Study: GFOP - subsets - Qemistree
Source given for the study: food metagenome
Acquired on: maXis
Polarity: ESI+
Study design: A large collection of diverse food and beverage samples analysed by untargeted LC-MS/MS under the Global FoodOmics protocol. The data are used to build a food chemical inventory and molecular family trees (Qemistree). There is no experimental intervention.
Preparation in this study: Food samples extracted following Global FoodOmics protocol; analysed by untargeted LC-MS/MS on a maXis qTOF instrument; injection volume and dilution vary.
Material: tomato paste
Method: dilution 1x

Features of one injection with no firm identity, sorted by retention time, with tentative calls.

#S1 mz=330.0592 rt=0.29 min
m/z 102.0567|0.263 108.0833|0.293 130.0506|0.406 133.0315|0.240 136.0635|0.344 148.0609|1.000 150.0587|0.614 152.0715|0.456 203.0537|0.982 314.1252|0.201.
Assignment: Fragments with one fitting formula: 130.0506 C5H8NO3+. Formula: undetermined. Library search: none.

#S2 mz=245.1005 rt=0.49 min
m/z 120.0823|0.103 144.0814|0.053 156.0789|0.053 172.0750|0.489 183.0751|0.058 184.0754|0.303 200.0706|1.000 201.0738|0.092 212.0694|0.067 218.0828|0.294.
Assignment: Fragments with one fitting formula: 120.0823 C8H10N+. Formula: undetermined. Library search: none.

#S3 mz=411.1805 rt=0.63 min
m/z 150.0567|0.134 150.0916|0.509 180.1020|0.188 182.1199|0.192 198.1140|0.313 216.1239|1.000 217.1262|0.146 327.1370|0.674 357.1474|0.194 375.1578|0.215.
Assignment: Ion C16H31N2O8S+, likely [M+H]+ of C16H30N2O8S; structure open.
Peaks: m/z 216.1239 C10H18NO4+; m/z 198.1140 C10H16NO3+; m/z 180.1020 C10H14NO2+; m/z 150.0916 C9H12NO+; m/z 150.0567 C8H8NO2+
Possible structures for C16H30N2O8S [M+H]+ (probability): CSCCC(NC(=O)C(NCC(=O)C(O)C(O)C(O)CO)C(C)C)C(=O)O (in silico), p=9%; CSCCC(NC(=O)C(NCC1(O)OCC(O)C(O)C1O)C(C)C)C(=O)O (in silico), p=4%; something else, p=87%

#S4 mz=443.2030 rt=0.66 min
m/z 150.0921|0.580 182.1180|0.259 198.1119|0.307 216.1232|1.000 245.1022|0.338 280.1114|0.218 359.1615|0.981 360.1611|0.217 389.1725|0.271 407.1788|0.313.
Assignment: Ion C20H31N2O9+, likely [M+H]+ of C20H30N2O9; structure open.
Peaks: m/z 389.1725 C20H25N2O6+ (3 H2O lost); m/z 359.1615 C19H23N2O5+ (CH8O4 lost); m/z 280.1114 C18H16O3+•; m/z 245.1022 C11H17O6+; m/z 182.1180 C10H16NO2+; m/z 150.0921 C9H12NO+
Possible structures for C20H30N2O9 [M+H]+ (probability): CC(C)C(NCC1(O)OCC(O)C(O)C1O)C(=O)NC(Cc1ccc(O)cc1)C(=O)O, p=18%; CC(C)C(NCC(=O)C(O)C(O)C(O)CO)C(=O)NC(Cc1ccc(O)cc1)C(=O)O (in silico), p=10%; something else, p=72%

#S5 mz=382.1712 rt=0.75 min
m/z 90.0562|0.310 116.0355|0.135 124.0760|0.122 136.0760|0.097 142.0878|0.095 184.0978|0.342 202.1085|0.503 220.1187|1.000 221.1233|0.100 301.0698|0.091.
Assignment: Tentatively CC(C)(COC1OC(CO)C(O)C(O)C1O)C(O)C(=O)NCCC(=O)O or a related isomer (C15H27NO10, [M+H]+).
Peaks: m/z 220.1187 C9H18NO5+; m/z 202.1085 C9H16NO4+; m/z 184.0978 C9H14NO3+; m/z 142.0878 C7H12NO2+; m/z 136.0760 C8H10NO+; m/z 124.0760 C7H10NO+; m/z 116.0355 C4H6NO3+; m/z 90.0562 C3H8NO2+
Possible structures for C15H27NO10 [M+H]+ (probability): CC(C)(COC1OC(CO)C(O)C(O)C1O)C(O)C(=O)NCCC(=O)O, p=23%; something else, p=77%

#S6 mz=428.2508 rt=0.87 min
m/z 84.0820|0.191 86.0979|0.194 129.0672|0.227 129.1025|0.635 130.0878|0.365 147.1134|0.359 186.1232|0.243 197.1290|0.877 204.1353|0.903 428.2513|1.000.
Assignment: Best ion formula, uncertain: C19H34N5O6+.
Peaks: m/z 428.2513 precursor; m/z 204.1353 C8H18N3O3+; m/z 197.1290 C10H17N2O2+; m/z 147.1134 C6H15N2O2+; m/z 130.0878 C6H12NO2+; m/z 129.1025 C6H13N2O+; m/z 129.0672 C5H9N2O2+; m/z 86.0979 C5H12N+; m/z 84.0820 C5H10N+

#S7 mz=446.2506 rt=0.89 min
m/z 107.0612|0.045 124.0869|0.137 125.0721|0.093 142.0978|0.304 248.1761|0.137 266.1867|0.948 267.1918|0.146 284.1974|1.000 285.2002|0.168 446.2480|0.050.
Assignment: Ion C20H36N3O8+, likely [M+H]+ of C20H35N3O8; structure open.
Peaks: m/z 446.2480 precursor; m/z 284.1974 C14H26N3O3+; m/z 266.1867 C14H24N3O2+; m/z 248.1761 C14H22N3O+; m/z 142.0978 C6H12N3O+; m/z 125.0721 C6H9N2O+; m/z 124.0869 C6H10N3+; m/z 107.0612 C6H7N2+

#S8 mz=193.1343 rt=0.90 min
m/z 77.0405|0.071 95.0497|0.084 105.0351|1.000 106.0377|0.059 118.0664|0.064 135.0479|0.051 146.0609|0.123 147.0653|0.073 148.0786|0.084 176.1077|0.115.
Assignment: Best ion formula, uncertain: C11H17N2O+. The call may need more than this one scan.
Peaks: m/z 176.1077 C11H14NO+ (NH3 lost); m/z 118.0664 C8H8N+ (C3H9NO lost); m/z 105.0351 C7H5O+ (C4H12N2 lost); m/z 95.0497 C6H7O+ (C5H10N2 lost)
Possible structures for C11H16N2O [M+H]+ (probability): Aminobutyl benzamide, NCCCCNC(=O)c1ccccc1, p=17%; something else, p=83%

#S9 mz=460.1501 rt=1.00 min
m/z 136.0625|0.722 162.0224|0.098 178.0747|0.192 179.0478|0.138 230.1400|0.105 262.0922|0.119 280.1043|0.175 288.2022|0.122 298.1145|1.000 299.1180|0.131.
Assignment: Ion C17H26N5O8S+, likely [M+H]+ of C17H25N5O8S; structure open.
Peaks: m/z 298.1145 C15H16N5S+; m/z 262.0922 C14H16NO2S+; m/z 230.1400 C11H20NO4+; m/z 178.0747 C9H10N2O2+•; m/z 162.0224 C5H8NO3S+; m/z 136.0625 C5H6N5+
Possible structures for C17H25N5O8S [M+H]+ (probability): CSCC1OC(n2cnc3c(NCC(=O)C(O)C(O)C(O)CO)ncnc32)C(O)C1O (in silico), p=20%; something else, p=80%

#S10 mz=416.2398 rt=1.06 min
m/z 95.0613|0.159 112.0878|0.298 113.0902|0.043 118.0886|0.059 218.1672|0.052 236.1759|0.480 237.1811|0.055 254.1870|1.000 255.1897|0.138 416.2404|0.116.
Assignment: Ion C19H34N3O7+, likely [M+H]+ of C19H33N3O7; structure open.
Peaks: m/z 416.2404 precursor; m/z 254.1870 C13H24N3O2+; m/z 236.1759 C13H22N3O+; m/z 218.1672 C13H20N3+; m/z 112.0878 C5H10N3+; m/z 95.0613 C5H7N2+

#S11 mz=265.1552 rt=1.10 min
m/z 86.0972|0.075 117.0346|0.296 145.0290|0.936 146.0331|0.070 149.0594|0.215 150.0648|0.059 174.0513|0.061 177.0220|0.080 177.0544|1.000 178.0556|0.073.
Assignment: Ion C14H21N2O3+, likely [M+H]+ of C14H20N2O3; structure open. A better scan would help confirm this.
Peaks: m/z 145.0290 C9H5O2+; m/z 117.0346 C8H5O+; m/z 86.0972 C5H12N+
Possible structures for C14H20N2O3 [M+H]+ (probability): N-(5-aminopentyl)-3-(3,4-dihydroxyphenyl)prop-2-enamide, NCCCCCNC(=O)C=Cc1ccc(O)c(O)c1 (in silico), p=19%; something else, p=81%

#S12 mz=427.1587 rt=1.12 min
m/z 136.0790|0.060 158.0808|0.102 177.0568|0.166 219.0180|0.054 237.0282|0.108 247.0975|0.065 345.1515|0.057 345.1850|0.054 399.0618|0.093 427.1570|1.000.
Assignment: Losses from the precursor: C6H12O6 to 247.0975. Formula: undetermined. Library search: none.

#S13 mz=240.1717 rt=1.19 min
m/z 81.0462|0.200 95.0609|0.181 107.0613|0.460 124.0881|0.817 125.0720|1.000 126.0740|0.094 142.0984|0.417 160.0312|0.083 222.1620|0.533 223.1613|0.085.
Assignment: Likely CCCCCC(=O)NC(CO)Cc1cnc[nH]1 (C12H21N3O2, [M+H]+).
Peaks: m/z 222.1620 C12H20N3O+ (H2O lost); m/z 142.0984 C6H12N3O+ (C6H10O lost); m/z 125.0720 C6H9N2O+; m/z 124.0881 C6H10N3+; m/z 107.0613 C6H7N2+; m/z 95.0609 C5H7N2+; m/z 81.0462 C4H5N2+
Possible structures for C12H21N3O2 [M+H]+ (probability): CCCCCC(=O)NC(CO)Cc1cnc[nH]1, p=71%; something else, p=29%

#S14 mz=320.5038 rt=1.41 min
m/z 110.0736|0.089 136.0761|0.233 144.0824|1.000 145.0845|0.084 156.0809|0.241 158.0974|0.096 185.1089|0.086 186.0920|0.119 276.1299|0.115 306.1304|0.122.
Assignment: Formula: undetermined. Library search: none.

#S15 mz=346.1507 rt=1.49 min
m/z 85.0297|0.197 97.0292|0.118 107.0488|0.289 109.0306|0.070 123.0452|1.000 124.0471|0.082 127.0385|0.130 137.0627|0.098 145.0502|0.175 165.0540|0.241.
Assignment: Ion C15H24NO8+, likely [M+NH4]+ of C15H20O8; structure open. A better scan would help confirm this.
Peaks: m/z 145.0502 C6H9O4+; m/z 123.0452 C7H7O2+; m/z 97.0292 C5H5O2+; m/z 85.0297 C4H5O2+
Possible structures for C15H20O8 [M+NH4]+ (probability): O=C(CCOC1OC(CO)C(O)C(O)C1O)c1ccc(O)cc1, p=30%; something else, p=70%
